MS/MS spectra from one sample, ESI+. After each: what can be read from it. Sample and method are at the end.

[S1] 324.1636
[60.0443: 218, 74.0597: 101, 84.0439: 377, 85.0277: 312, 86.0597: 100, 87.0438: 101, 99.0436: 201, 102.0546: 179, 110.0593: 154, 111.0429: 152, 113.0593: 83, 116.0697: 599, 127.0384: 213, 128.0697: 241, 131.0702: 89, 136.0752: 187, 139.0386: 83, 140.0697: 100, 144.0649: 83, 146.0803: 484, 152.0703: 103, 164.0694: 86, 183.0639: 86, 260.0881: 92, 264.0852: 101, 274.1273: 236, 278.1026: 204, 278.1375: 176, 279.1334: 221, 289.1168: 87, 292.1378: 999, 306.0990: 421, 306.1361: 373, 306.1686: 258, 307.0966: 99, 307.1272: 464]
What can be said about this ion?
Ion formula probably C13H26NO8+. The call may need more than this one scan. Estimated probability 0.61. Retention time: 1.9 min.
Peak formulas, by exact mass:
  292.1378 C12H22NO7+ (CH4O lost)
  274.1273 C12H20NO6+ (CH6O2 lost)
  164.0694 C9H10NO2+
  152.0703 C8H10NO2+
  146.0803 C6H12NO3+
  144.0649 C6H10NO3+
  140.0697 C7H10NO2+
  139.0386 C7H7O3+
  136.0752 C8H10NO+
  131.0702 C6H11O3+
  128.0697 C6H10NO2+
  127.0384 C6H7O3+
  116.0697 C5H10NO2+
  113.0593 C6H9O2+
  111.0429 C6H7O2+
  110.0593 C6H8NO+
  102.0546 C4H8NO2+
  99.0436 C5H7O2+
  87.0438 C4H7O2+
  86.0597 C4H8NO+
  85.0277 C4H5O2+
  84.0439 C4H6NO+
  74.0597 C3H8NO+
  60.0443 C2H6NO+

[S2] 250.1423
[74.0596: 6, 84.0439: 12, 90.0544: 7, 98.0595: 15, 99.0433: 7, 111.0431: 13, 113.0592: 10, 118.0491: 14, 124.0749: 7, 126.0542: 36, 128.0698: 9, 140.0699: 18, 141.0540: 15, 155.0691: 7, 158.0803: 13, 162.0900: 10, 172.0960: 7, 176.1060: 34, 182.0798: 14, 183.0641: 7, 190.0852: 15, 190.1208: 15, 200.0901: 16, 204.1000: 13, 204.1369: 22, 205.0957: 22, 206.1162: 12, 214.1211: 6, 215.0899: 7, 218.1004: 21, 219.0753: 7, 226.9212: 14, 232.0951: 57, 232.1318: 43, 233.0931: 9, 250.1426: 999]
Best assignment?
The ion is C14H20NO3+. Estimated probability 0.99. Retention time: 2.0 min.
Peak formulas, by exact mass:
  250.1426 precursor
  232.1318 C14H18NO2+ (H2O lost)
  214.1211 C14H16NO+ (2 H2O lost)
  206.1162 C12H16NO2+ (C2H4O lost)
  204.1369 C13H18NO+ (CH2O2 lost)
  204.1000 C12H14NO2+ (C2H6O lost)
  190.1208 C12H16NO+ (C2H4O2 lost)
  190.0852 C11H12NO2+ (C3H8O lost)
  182.0798 C9H12NO3+ (C5H8 lost)
  176.1060 C11H14NO+ (C3H6O2 lost)
  172.0960 C8H14NO3+ (C6H6 lost)
  162.0900 C10H12NO+ (C4H8O2 lost)
  158.0803 C7H12NO3+ (C7H8 lost)
  155.0691 C8H11O3+ (C6H9N lost)
  141.0540 C7H9O3+
  140.0699 C7H10NO2+
  128.0698 C6H10NO2+
  126.0542 C6H8NO2+
  124.0749 C7H10NO+
  118.0491 C4H8NO3+
  113.0592 C6H9O2+
  111.0431 C6H7O2+
  99.0433 C5H7O2+
  98.0595 C5H8NO+
  90.0544 C3H8NO2+
  84.0439 C4H6NO+
  74.0596 C3H8NO+

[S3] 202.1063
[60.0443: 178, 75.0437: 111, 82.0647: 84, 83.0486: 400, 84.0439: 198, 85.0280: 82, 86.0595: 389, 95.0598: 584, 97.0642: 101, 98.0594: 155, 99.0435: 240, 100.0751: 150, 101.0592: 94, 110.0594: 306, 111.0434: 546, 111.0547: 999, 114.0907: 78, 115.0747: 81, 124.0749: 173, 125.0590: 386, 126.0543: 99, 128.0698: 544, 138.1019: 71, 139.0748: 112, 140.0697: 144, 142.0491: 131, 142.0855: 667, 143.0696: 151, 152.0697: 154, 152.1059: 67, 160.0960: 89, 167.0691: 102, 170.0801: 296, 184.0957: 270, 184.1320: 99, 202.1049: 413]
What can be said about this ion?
The ion is C9H16NO4+. Estimated probability 1.00. Retention time: 2.0 min.
Peak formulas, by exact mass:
  202.1049 precursor
  184.0957 C9H14NO3+ (H2O lost)
  170.0801 C8H12NO3+ (CH4O lost)
  167.0691 C9H11O3+ (H2O + NH3 lost)
  160.0960 C7H14NO3+ (C2H2O lost)
  152.0697 C8H10NO2+ (CH6O2 lost)
  143.0696 C7H11O3+ (C2H5NO lost)
  142.0855 C7H12NO2+ (C2H4O2 lost)
  142.0491 C6H8NO3+ (C3H8O lost)
  140.0697 C7H10NO2+ (C2H6O2 lost)
  139.0748 C8H11O2+ (CH5NO2 lost)
  128.0698 C6H10NO2+ (C3H6O2 lost)
  126.0543 C6H8NO2+ (C3H8O2 lost)
  125.0590 C7H9O2+ (C2H7NO2 lost)
  124.0749 C7H10NO+ (C2H6O3 lost)
  115.0747 C6H11O2+ (C3H5NO2 lost)
  114.0907 C6H12NO+ (C3H4O3 lost)
  111.0434 C6H7O2+ (C3H9NO2 lost)
  110.0594 C6H8NO+ (C3H8O3 lost)
  101.0592 C5H9O2+
  100.0751 C5H10NO+
  99.0435 C5H7O2+
  98.0594 C5H8NO+
  86.0595 C4H8NO+
  85.0280 C4H5O2+
  84.0439 C4H6NO+
  83.0486 C5H7O+
  82.0647 C5H8N+
  75.0437 C3H7O2+
  60.0443 C2H6NO+

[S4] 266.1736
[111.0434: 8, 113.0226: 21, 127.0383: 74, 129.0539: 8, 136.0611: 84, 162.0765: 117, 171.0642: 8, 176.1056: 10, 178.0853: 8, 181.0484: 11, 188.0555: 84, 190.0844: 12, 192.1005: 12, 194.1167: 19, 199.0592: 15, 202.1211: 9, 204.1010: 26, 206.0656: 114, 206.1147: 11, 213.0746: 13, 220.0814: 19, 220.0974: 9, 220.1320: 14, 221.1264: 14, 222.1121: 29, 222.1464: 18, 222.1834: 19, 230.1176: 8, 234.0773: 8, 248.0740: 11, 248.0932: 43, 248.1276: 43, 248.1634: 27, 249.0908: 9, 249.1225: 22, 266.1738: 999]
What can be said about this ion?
Ion formula probably C15H24NO3+. A better scan would help confirm this. Retention time: 2.0 min.

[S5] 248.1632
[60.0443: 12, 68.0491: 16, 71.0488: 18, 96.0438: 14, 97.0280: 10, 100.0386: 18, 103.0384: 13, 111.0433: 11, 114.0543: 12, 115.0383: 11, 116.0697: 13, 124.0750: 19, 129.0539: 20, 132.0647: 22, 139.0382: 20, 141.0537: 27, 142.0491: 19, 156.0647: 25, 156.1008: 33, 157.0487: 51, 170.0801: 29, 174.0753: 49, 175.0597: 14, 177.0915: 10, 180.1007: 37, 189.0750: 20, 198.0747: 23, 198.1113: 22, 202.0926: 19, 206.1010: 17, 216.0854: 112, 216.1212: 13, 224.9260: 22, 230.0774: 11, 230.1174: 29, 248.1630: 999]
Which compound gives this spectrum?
Ion formula probably C15H22NO2+. Another ion of the same compound would help confirm this. Retention time: 2.0 min.

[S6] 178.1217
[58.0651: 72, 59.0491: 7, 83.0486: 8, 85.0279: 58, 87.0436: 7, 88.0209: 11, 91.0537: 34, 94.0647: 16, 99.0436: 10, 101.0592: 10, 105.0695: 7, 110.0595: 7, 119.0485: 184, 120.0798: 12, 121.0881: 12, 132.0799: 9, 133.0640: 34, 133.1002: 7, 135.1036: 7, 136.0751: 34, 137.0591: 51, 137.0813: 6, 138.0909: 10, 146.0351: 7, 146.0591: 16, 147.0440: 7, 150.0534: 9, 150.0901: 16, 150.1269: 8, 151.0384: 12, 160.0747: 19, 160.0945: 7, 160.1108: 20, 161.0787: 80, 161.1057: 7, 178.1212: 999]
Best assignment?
Likely formula C11H15NO ([M+H]+, ion C11H16NO+). Estimated probability 0.87. Retention time: 2.0 min.
Peak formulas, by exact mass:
  178.1212 precursor
  160.1108 C11H14N+ (H2O lost)
  150.1269 C10H16N+ (CO lost)
  150.0901 C9H12NO+ (C2H4 lost)
  138.0909 C8H12NO+ (C3H4 lost)
  136.0751 C8H10NO+ (C3H6 lost)
  133.0640 C9H9O+ (C2H7N lost)
  132.0799 C9H10N+ (C2H6O lost)
  120.0798 C8H10N+ (C3H6O lost)
  119.0485 C8H7O+ (C3H9N lost)
  94.0647 C6H8N+ (C5H8O lost)
  91.0537 C7H7+ (C4H9NO lost)
  83.0486 C5H7O+ (C6H9N lost)
  58.0651 C3H8N+

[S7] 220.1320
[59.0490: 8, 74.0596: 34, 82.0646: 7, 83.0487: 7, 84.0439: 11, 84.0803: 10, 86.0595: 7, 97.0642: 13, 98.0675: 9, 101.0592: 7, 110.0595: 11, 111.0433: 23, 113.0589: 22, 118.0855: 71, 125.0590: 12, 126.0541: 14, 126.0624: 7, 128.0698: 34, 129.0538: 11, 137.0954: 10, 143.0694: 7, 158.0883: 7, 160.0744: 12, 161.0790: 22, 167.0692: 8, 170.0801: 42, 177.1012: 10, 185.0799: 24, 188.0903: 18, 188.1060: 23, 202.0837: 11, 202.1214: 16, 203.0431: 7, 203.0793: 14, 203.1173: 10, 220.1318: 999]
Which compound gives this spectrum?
Ion formula probably C13H18NO2+. Estimated probability 0.89. Retention time: 2.1 min.
Peak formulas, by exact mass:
  220.1318 precursor
  202.1214 C13H16NO+ (H2O lost)
  188.1060 C12H14NO+ (CH4O lost)
  160.0744 C10H10NO+ (C3H8O lost)
  137.0954 C9H13O+ (C4H5NO lost)
  128.0698 C6H10NO2+ (C7H8 lost)
  126.0541 C6H8NO2+ (C7H10 lost)
  125.0590 C7H9O2+ (C6H9N lost)
  118.0855 C5H12NO2+
  113.0589 C6H9O2+
  111.0433 C6H7O2+
  110.0595 C6H8NO+
  101.0592 C5H9O2+
  97.0642 C6H9O+
  86.0595 C4H8NO+
  84.0803 C5H10N+
  84.0439 C4H6NO+
  83.0487 C5H7O+
  82.0646 C5H8N+
  74.0596 C3H8NO+
  59.0490 C3H7O+

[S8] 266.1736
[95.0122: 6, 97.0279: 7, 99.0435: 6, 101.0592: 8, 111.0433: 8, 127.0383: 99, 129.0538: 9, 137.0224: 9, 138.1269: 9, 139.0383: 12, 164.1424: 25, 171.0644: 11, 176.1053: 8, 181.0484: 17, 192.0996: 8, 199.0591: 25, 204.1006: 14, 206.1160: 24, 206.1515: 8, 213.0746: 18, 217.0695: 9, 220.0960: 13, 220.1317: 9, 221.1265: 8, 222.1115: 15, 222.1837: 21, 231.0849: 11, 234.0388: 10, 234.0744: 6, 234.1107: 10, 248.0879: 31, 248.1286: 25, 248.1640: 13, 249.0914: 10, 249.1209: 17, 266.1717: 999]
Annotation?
Neutral losses: H2O to 248.1640, CO2 to 222.1837. By mass alone: 164.1424 C11H18N+, 139.0383 C7H7O3+, 138.1269 C9H16N+, 129.0538 C6H9O3+, 127.0383 C6H7O3+, 111.0433 C6H7O2+, 101.0592 C5H9O2+, 99.0435 C5H7O2+, 97.0279 C5H5O2+, 95.0122 C5H3O2+. Retention time: 2.1 min.

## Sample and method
Listed for the study as a whole: environmental samples, Synechococcus
MS platform: Q Exactive Plus
Preparation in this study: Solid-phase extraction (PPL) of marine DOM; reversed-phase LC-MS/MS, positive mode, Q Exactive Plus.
Sample metadata: material: marine dissolved organic matter; method: positive mode MS2, Q Exactive Plus
Data set: DOM Inter-Laboratory-LCMS-2021-Lab030
Accession: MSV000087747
